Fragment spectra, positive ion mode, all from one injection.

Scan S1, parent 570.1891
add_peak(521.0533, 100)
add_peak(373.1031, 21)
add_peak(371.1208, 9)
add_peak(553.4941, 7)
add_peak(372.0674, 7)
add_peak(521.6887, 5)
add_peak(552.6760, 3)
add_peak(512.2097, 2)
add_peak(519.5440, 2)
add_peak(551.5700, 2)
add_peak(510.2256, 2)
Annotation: Tentative composition C28H32N3O8S+. This scan alone may not settle the call. Much of the strong signal is not assigned to this ion. Retention time: 11.2 min.

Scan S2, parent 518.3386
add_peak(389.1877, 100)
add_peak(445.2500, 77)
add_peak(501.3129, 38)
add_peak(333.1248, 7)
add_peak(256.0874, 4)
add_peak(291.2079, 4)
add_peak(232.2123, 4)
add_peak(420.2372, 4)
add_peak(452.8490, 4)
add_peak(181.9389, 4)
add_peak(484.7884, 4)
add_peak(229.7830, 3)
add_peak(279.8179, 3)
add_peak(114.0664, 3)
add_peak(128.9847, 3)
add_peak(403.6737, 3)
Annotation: Tentative composition C30H49NO4P+. Another ion of the same compound would help confirm this. (p = 0.73). Retention time: 11.4 min.
Annotated peaks: 333.1248 C18H22O4P+ (loss of C12H27N) | 389.1877 C22H30O4P+ (loss of C8H19N) | 445.2500 C26H38O4P+ (loss of C4H11N) | 501.3129 C30H46O4P+ (loss of NH3)

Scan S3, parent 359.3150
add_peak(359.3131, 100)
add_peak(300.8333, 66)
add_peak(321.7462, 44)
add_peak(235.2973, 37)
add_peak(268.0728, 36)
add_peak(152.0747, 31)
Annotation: Composition C21H43O4+; not identified further. This scan alone may not settle the call. Retention time: 11.8 min.

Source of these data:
Acquired on: LTQ Velos ETD
Run type: pooled QC
Method: lipidomics LC-MS/MS positive mode
Dataset: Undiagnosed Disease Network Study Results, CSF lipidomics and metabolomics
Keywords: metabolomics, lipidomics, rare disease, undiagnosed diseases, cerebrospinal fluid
